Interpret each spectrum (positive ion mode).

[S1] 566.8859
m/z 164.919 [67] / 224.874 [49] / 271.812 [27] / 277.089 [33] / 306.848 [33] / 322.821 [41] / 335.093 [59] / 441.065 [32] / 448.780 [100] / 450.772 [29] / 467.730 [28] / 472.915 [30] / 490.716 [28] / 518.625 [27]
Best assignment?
Likely inorganic or metal-containing ion. RT 0.6 min.

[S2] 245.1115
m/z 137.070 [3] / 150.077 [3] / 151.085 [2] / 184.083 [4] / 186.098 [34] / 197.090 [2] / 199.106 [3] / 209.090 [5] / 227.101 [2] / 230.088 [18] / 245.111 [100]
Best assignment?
Likely Palythine, COC1=C(NCC(=O)O)CC(O)(CO)CC1=N (C10H16N2O5, [M+H]+). Class: Carboxylic acids and derivatives. RT 0.7 min.
Peak assignments: 245.111 C10H17N2O5+ (precursor); 230.088 C9H14N2O5+•; 227.101 C10H15N2O4+ (H2O lost); 209.090 C10H13N2O3+ (2 H2O lost); 199.106 C9H15N2O3+ (CH2O2 lost); 197.090 C9H13N2O3+ (CH4O2 lost); 184.083 C8H12N2O3+•; 151.085 C8H11N2O+ (C2H6O4 lost); 137.070 C7H9N2O+
Structure candidates for C10H16N2O5 [M+H]+, most likely first: 0.79 Palythine, COC1=C(NCC(=O)O)CC(O)(CO)CC1=N; 0.21 none of these

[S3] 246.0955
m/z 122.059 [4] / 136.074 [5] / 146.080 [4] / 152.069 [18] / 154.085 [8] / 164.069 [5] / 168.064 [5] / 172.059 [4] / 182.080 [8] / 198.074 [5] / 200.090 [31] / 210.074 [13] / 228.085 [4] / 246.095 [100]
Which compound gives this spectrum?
[M+H]+ of C10H15NO6; best candidate, uncertain: Mycosporine glycine, COC1=C(NCC(=O)O)CC(O)(CO)CC1=O. Class: Carboxylic acids and derivatives. RT 0.9 min.
Peak assignments: 246.095 C10H16NO6+ (precursor); 228.085 C10H14NO5+ (H2O lost); 210.074 C10H12NO4+ (2 H2O lost); 200.090 C9H14NO4+ (CH2O2 lost); 198.074 C9H12NO4+ (CH4O2 lost); 182.080 C9H12NO3+ (CH2O2 + H2O lost); 172.059 C7H10NO4+ (C3H6O2 lost); 168.064 C8H10NO3+ (C2H6O3 lost); 164.069 C9H10NO2+ (CH6O4 lost); 154.085 C8H12NO2+ (C2H4O4 lost); 152.069 C8H10NO2+ (C2H6O4 lost); 146.080 C6H12NO3+; 136.074 C8H10NO+; 122.059 C7H8NO+
Structure candidates for C10H15NO6 [M+H]+, most likely first: 0.53 Mycosporine glycine, COC1=C(NCC(=O)O)CC(O)(CO)CC1=O; 0.47 none of these

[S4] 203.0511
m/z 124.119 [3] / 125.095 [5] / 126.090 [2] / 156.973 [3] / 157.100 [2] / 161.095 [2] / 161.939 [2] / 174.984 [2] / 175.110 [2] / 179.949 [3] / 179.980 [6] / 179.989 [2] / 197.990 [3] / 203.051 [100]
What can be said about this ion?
Formula: undetermined. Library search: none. RT 0.6 min.

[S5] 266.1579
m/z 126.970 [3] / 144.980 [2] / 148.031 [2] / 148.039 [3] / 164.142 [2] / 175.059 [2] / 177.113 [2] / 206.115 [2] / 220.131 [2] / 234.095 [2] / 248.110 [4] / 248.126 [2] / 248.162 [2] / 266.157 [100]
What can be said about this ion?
Tentative composition C11H24NO6+. This spectrum alone may not be enough to confirm it. RT 0.7 min.

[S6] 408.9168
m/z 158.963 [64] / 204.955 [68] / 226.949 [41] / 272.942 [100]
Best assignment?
Likely inorganic or metal-containing ion. RT 0.6 min.

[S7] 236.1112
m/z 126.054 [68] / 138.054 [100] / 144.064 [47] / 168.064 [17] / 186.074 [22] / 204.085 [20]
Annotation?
[M+H]+ of C9H17NO6; probably Methyl 2-acetamido-2-deoxy-glucopyranoside, COC1OC(CO)C(O)C(O)C1NC(C)=O or a near isomer. Class: Organooxygen compounds. RT 0.9 min.
Peak assignments: 204.085 C8H14NO5+ (CH4O lost); 186.074 C8H12NO4+ (CH6O2 lost); 168.064 C8H10NO3+ (CH8O3 lost); 144.064 C6H10NO3+ (C3H8O3 lost); 138.054 C7H8NO2+ (C2H10O4 lost); 126.054 C6H8NO2+

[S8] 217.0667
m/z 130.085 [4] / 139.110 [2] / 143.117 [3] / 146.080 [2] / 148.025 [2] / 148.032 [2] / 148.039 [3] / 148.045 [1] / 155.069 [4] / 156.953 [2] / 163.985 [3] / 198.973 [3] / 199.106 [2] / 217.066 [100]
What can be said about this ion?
Tentative composition C7H14NaO6+. This spectrum alone may not be enough to confirm it. RT 0.7 min.

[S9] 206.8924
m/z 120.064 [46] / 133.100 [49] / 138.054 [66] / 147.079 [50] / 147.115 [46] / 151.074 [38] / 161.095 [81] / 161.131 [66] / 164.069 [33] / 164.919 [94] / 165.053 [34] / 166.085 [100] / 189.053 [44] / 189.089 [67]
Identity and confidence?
Formula: undetermined. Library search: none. RT 0.6 min.

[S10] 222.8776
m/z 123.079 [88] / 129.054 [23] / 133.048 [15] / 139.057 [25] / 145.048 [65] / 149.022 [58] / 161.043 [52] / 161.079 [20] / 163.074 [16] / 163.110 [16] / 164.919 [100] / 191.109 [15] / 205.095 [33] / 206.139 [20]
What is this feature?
Formula: undetermined. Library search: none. RT 0.7 min.

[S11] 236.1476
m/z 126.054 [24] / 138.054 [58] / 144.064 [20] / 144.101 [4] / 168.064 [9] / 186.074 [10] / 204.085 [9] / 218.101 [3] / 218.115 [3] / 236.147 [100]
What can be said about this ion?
Low-mass fragments fit 144.101 C7H14NO2+. Formula: undetermined. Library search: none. RT 0.7 min.

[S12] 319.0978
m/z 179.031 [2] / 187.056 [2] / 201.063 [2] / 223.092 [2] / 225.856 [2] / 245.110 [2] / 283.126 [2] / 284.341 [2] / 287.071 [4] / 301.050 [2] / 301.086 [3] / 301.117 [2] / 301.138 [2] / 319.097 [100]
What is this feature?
Tentative composition C11H20NaO9+. RT 0.8 min.

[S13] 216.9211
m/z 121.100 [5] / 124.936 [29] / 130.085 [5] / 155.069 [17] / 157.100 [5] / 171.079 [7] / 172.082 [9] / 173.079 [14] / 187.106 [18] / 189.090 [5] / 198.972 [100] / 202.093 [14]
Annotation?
Formula: undetermined. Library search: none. RT 0.6 min.

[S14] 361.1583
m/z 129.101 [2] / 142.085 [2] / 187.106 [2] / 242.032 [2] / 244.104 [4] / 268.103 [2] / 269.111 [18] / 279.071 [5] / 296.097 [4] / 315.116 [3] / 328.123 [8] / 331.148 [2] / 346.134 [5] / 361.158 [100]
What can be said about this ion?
Ion C15H25N2O8+, likely [M+H]+ of C15H24N2O8; structure open. Class: Carboxylic acids and derivatives. RT 0.9 min.
Peak assignments: 361.158 C15H25N2O8+ (precursor); 346.134 C14H22N2O8+•; 331.148 C14H23N2O7+ (CH2O lost); 328.123 C14H20N2O7+•; 315.116 C13H19N2O7+ (C2H6O lost); 296.097 C13H16N2O6+•; 279.071 C13H13NO6+•; 269.111 C12H17N2O5+ (C3H8O3 lost); 268.103 C12H16N2O5+•; 244.104 C10H16N2O5+•; 187.106 C8H15N2O3+; 142.085 C7H12NO2+; 129.101 C6H13N2O+

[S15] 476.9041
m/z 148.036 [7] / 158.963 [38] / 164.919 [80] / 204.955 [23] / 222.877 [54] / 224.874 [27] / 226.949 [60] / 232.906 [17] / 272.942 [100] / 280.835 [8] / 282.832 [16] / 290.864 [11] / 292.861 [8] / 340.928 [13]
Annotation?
Likely inorganic or metal-containing ion. RT 0.6 min.

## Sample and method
Instrument: Orbitrap Fusion
Preparation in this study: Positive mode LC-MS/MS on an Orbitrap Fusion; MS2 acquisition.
Method: positive mode, MS2, Orbitrap Fusion
Dataset: DOM Interlab-LCMS 2021 - lab20
Repository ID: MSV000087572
